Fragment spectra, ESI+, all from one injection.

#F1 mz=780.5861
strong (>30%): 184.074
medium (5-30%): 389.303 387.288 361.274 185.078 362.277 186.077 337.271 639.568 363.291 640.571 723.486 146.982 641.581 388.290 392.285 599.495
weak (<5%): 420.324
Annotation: Tentative composition C45H83NO7P+. RT 8.6 min.

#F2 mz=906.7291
strong (>30%): 184.075 [C12H10NO+]
medium (5-30%): 283.019 627.534 [C41H71O4+] 628.535 904.716 630.555 [C37H77NO4P+] 906.739 [C54H101NO7P+ (precursor)] 175.099 629.563 [C38H78O4P+] 649.513 [C36H74O7P+] 257.150 [C10H26O5P+]
weak (<5%): 643.548 817.458 627.601 851.690 722.560 657.481 801.638
Annotation: Probably PC O-46:5, C54H100NO7P, as [M+H]+. RT 8.6 min.

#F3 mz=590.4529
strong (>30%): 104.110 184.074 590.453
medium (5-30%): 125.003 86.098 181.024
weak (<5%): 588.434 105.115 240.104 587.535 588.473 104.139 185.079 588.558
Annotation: Tentative composition C32H65NO6P+. A better scan would help confirm this. RT 8.7 min.

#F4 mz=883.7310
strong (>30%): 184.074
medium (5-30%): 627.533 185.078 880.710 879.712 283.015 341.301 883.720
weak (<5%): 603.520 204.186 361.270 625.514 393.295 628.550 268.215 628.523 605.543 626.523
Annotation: A weak lead: PC O-44:3, C52H100NO7P, [M+H]+. The selected precursor is its M+1 isotope peak. RT 8.7 min.

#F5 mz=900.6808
strong (>30%): 184.074 [C12H10NO+] 900.692 [C54H95NO7P+ (precursor)]
medium (5-30%): 627.531 [C41H71O4+] 841.609 [C51H86O7P+ loss of C3H9N] 842.606 [C50H85NO7P+ loss of C4H10] 843.611 [C50H86NO7P+•] 341.306 [C21H41O3+] 553.413 184.113 721.631 717.618 185.086 201.119 529.373 667.495 864.666 283.021 207.065 [C11H11O4+]
Annotation: A weak lead: PC O-46:8, C54H94NO7P, [M+H]+. RT 8.7 min.

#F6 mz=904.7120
strong (>30%): 184.074 [C5H15NO4P+]
medium (5-30%): 627.539 904.711 [C54H99NO7P+ (precursor)] 902.692 630.543 [C40H72NO4+] 341.315 185.079 901.682 842.615 628.551 283.016 629.552 [C41H73O4+] 184.137 843.606 210.090
weak (<5%): 841.596 146.983 473.239
Annotation: Probably PC O-46:6, C54H98NO7P, as [M+H]+. RT 8.7 min.

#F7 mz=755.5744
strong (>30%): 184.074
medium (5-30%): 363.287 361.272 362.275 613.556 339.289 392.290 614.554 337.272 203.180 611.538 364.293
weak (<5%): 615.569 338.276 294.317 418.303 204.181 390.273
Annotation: Ion formula C43H81NO7P+; adduct and structure open. Likely class: Glycerophospholipids. The selected precursor is its M+1 isotope peak. RT 8.8 min.

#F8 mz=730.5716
strong (>30%): 184.074 339.288 [C21H39O3+] 337.272 [C21H37O3+]
medium (5-30%): 340.292 392.289 589.552 [C39H73O3+ loss of C2H8NO4P] 338.277 591.569 [C39H75O3+ loss of C2H6NO4P] 587.540 [C39H71O3+ loss of C2H10NO4P] 307.295 121.105 390.276 [C20H41NO4P+] 393.295 294.316 [C20H40N+] 308.293 [C20H38NO+] 135.121
weak (<5%): 591.527 365.308
Annotation: Ion formula C41H81NO7P+; adduct and structure open. Likely class: Glycerophospholipids. RT 8.9 min.

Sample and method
Organism or sample type: Homo sapiens
Mass spectrometer: maXis
Extract: ethyl acetate and methanol
Material: sputum
Clinical group: cystic fibrosis
Method: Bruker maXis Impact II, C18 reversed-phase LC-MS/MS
Data set: Longitudinal CF Sputum Samples
MassIVE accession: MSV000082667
